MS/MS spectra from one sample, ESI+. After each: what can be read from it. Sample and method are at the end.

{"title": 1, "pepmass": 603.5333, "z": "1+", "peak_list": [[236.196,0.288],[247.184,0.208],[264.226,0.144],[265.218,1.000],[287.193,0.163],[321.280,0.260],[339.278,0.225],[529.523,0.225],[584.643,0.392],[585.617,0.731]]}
The ion is C39H71O4+. This scan alone may not settle the call. It comes off at 61.9 min.

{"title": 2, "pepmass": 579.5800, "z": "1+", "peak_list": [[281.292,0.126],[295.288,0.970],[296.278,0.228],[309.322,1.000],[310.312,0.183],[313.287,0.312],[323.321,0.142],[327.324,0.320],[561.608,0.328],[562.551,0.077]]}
The ion is C37H75N2O2+. This scan alone may not settle the call. It comes off at 61.9 min.

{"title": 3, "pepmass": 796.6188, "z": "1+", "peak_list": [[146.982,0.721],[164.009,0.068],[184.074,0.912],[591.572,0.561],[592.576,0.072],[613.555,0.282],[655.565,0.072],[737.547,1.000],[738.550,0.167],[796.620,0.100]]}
Losses from the precursor: C3H9N to 737.547. Tentative composition C44H88NNaO7P+. It comes off at 62.3 min.

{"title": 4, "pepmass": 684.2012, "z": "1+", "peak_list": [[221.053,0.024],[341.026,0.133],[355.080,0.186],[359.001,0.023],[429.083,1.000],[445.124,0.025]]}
Reads as siloxane background ion. This scan alone may not settle the call. It comes off at 61.3 min.

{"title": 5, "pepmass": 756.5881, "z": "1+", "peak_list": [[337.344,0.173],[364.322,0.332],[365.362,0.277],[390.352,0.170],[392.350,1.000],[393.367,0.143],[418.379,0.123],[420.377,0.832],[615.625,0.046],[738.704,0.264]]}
The ion is C43H83NO7P+. This scan alone may not settle the call. It comes off at 61.7 min.

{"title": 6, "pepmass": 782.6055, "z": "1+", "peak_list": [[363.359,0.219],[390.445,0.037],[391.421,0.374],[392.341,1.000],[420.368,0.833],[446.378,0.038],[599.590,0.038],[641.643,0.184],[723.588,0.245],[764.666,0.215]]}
The ion is C45H85NO7P+. This scan alone may not settle the call. It comes off at 62.1 min.

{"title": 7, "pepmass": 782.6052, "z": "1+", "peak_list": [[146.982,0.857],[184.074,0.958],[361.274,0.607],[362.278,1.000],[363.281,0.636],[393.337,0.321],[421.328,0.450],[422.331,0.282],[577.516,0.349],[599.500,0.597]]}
Peaks explained: 393.337 C25H45O3+, 361.274 C23H37O3+, 184.074 C5H15NO4P+. The ion is C45H85NO7P+. It comes off at 61.1 min.

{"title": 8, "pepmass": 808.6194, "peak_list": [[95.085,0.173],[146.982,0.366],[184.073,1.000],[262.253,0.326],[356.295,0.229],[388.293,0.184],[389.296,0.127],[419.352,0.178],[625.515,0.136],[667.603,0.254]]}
Losses from the precursor: C2H8NO4P to 667.603. Assigned ions: 667.603 C45H79O3+, 419.352 C27H47O3+, 356.295 C24H38NO+, 262.253 C18H32N+, 184.073 C5H15NO4P+, 95.085 C7H11+. Tentative composition C47H87NO7P+. Class: Glycerophospholipids. It comes off at 61.9 min.

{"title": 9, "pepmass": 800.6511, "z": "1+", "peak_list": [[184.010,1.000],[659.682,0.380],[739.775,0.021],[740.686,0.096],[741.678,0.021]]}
Tentative composition C46H91NO7P+. This scan alone may not settle the call. Much of the strong signal is not assigned to this ion. It comes off at 61.5 min.

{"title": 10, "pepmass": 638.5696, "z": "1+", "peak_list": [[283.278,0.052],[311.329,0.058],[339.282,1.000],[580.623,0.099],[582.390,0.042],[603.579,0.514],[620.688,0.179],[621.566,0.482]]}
The ion is C39H76NO5+. This scan alone may not settle the call. Much of the strong signal is not assigned to this ion. It comes off at 61.7 min.

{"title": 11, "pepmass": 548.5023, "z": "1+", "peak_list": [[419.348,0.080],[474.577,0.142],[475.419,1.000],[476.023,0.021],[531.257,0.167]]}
The ion is C35H66NO3+. This scan alone may not settle the call. Much of the strong signal is not assigned to this ion. It comes off at 62.3 min.

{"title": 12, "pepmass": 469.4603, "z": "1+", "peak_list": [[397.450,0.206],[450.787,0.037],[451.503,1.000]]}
Tentative composition C30H61O3+. This scan alone may not settle the call. Much of the strong signal is not assigned to this ion. It comes off at 61.4 min.

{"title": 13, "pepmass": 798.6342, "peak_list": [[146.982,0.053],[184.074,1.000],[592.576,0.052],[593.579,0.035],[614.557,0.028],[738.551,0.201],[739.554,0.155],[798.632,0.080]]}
Tentatively the lipid PC O-38:3 (C46H88NO7P, [M+H]+). This scan alone may not settle the call. It comes off at 61.5 min.

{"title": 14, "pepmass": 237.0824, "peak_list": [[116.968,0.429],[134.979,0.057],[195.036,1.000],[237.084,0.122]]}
Reads as calcium adduct ion (CaC8H21O3S+). It comes off at 61.8 min.

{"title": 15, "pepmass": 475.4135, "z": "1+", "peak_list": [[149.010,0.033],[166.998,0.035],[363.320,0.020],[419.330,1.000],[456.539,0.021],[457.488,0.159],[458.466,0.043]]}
Tentative composition C31H55O3+. This scan alone may not settle the call. Much of the strong signal is not assigned to this ion. It comes off at 62.4 min.

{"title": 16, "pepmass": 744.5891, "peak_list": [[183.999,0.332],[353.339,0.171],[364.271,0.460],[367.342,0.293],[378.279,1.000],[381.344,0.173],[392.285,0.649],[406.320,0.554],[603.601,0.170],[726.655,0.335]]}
Tentative composition C42H83NO7P+. It comes off at 61.8 min.

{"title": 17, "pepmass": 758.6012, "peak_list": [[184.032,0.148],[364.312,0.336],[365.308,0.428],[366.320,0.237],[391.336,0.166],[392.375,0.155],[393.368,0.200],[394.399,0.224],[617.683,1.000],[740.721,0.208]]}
Tentative composition C43H85NO7P+. This scan alone may not settle the call. Much of the strong signal is not assigned to this ion. It comes off at 61.2 min.

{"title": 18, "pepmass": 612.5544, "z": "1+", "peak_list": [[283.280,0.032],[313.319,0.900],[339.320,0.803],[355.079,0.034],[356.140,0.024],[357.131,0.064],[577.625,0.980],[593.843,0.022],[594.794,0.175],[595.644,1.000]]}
Tentative composition C37H74NO5+. This scan alone may not settle the call. Much of the strong signal is not assigned to this ion. It comes off at 61.3 min.

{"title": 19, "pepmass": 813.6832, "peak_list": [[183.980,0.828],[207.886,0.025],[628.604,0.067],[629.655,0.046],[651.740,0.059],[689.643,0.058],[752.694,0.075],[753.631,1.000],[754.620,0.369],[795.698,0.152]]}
Tentative composition C47H94N2O6P+. This ion alone may not settle the call. It comes off at 62.3 min.

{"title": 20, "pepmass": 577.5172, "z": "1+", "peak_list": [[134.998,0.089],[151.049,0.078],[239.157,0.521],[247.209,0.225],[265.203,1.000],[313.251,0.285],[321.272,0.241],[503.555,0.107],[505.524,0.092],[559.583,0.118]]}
Tentative composition C37H69O4+. This scan alone may not settle the call. It comes off at 61.3 min.

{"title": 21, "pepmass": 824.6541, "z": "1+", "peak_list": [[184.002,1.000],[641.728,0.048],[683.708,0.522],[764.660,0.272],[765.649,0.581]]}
The ion is C48H91NO7P+. This scan alone may not settle the call. It comes off at 61.5 min.

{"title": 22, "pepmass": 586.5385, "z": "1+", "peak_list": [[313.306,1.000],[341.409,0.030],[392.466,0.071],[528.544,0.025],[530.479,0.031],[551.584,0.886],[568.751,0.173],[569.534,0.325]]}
The ion is C35H72NO5+. This scan alone may not settle the call. Much of the strong signal is not assigned to this ion. It comes off at 61.1 min.

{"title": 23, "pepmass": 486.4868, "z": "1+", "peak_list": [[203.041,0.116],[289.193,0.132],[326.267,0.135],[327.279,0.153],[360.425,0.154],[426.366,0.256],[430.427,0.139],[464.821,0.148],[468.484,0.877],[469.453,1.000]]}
Losses from the precursor: C4H8 to 430.427. Tentative composition C30H64NO3+. It comes off at 61.4 min.

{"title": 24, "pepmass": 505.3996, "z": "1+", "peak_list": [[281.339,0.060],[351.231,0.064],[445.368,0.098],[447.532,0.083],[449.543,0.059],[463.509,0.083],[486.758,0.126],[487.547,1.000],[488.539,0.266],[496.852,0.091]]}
Tentative composition C30H53N2O4+. This scan alone may not settle the call. It comes off at 62.5 min.

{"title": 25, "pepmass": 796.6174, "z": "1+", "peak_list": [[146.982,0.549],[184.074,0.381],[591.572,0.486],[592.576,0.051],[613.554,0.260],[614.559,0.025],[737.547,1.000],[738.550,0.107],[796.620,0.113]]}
Losses from the precursor: C3H9N to 737.547. Assigned ions: 737.547 C41H79NaO7P+, 591.572 C39H75O3+, 146.982 C2H5NaO4P+. Tentative composition C44H88NNaO7P+. Class: Glycerophospholipids. It comes off at 61.2 min.

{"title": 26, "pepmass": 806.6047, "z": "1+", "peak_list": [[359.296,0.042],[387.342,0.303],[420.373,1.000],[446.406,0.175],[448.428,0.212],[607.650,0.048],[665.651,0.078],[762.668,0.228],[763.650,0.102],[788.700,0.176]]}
Tentative composition C47H85NO7P+. This scan alone may not settle the call. It comes off at 62.2 min.

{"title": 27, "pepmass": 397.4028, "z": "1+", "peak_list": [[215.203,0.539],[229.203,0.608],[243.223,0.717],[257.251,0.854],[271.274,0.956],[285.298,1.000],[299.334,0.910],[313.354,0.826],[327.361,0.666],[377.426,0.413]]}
Tentative composition C26H53O2+. Much of the strong signal is not assigned to this ion. It comes off at 61.4 min.

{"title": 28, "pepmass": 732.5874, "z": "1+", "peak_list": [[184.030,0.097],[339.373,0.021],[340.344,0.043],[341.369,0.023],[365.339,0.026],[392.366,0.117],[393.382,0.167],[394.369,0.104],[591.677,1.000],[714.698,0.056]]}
Tentative composition C41H83NO7P+. This scan alone may not settle the call. Much of the strong signal is not assigned to this ion. It comes off at 61.6 min.

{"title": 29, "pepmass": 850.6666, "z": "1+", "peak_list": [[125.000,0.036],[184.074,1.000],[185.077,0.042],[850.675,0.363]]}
C50H93NO7P+; most likely C50H92NO7P as [M+H]+. No structure assigned. It comes off at 61.6 min.

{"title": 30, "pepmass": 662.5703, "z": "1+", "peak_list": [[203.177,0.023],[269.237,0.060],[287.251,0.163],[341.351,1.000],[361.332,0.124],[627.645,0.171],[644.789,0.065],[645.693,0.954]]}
Tentative composition C41H76NO5+. This scan alone may not settle the call. Much of the strong signal is not assigned to this ion. It comes off at 61.8 min.

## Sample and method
Species: Homo sapiens
MS platform: LTQ Orbitrap Velos
Treatment: MERS-CoV delta16 mutant infection
Time: 12 hours
Material: Calu-3 2B4 cells
Method: lipidomics, positive mode
Dataset: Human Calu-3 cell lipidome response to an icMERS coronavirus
